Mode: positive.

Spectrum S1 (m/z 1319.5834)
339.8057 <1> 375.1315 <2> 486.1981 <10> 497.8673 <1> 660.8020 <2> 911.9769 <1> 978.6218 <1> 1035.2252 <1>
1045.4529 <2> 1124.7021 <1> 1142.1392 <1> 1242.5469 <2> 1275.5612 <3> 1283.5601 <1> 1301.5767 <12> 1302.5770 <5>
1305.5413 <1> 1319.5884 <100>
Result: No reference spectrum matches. No formula scored well. Precursor loses H2O to 1301.5767, 2 H2O to 1283.5601. RT = 0.6 min

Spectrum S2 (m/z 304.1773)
127.0504 <1> 128.1071 <5>(C7H14NO+) 132.1021 <4>(C6H14NO2+) 145.0610 <1> 173.0560 <3> 201.1237 <2> 208.0971 <3> 216.1500 <1>
217.1340 <4>(C13H17N2O+ (C2H5N3O lost)) 240.1346 <3> 244.1449 <5>(C14H18N3O+ (CH4N2O lost)) 245.1289 <54>(C14H17N2O2+ (CH5N3 lost)) 246.1324 <4> 247.1291 <3> 262.1554 <1> 287.1507 <17>(C15H19N4O2+ (NH3 lost))
288.1538 <1> 304.1773 <100>(precursor)
Result: Tentatively N=C(N)NCCCC1NC(=O)C(Cc2ccccc2)NC1=O or a related isomer (C15H21N5O2, [M+H]+). Class: Carboxylic acids and derivatives. (p = 0.61). RT = 0.8 min.
Possible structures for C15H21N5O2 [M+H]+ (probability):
N=C(N)NCCCC1NC(=O)C(Cc2ccccc2)NC1=O: 0.61
other: 0.39

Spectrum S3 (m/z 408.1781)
126.0550 <2> 129.1024 <4> 136.0759 <14>(C8H10NO+) 148.0606 <4>(C5H10NO4+) 166.0535 <2> 199.1079 <10>(C9H15N2O3+) 227.1030 <9>(C10H15N2O4+) 233.1288 <18>(C13H17N2O2+)
245.1136 <100>(C10H17N2O5+) 246.1171 <7> 261.1237 <11>(C14H17N2O3+) 293.1137 <4> 302.0235 <3> 320.0341 <3> 324.1560 <3> 408.1768 <10>(precursor)
Result: Tentatively Tyr-Pro-Glu, NC(Cc1ccc(O)cc1)C(=O)N1CCCC1C(=O)NC(CCC(=O)O)C(=O)O or a related isomer (C19H25N3O7, [M+H]+). (p = 0.52). RT = 0.6 min.
Possible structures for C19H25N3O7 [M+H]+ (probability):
Tyr-Pro-Glu, NC(Cc1ccc(O)cc1)C(=O)N1CCCC1C(=O)NC(CCC(=O)O)C(=O)O: 0.34
other: 0.66

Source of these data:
Species: Pseudomonas sp. OV657
Mass spectrometer: Q Exactive
Study design: Bacterial isolates from Populus trees were each grown in R2A medium, and their culture supernatants were profiled by LC-MS/MS. The study surveys the metabolite output of 153 isolates, with culture medium blanks as controls.
Method: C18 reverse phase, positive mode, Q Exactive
Medium: R2A
Material: culture supernatant
Strain: Pseudomonas sp. OV657
Extract: methanol-water (1:1)
Dataset: Populus trees 153 microbial isolates
Keywords: Populus tree, Plant-microbiome
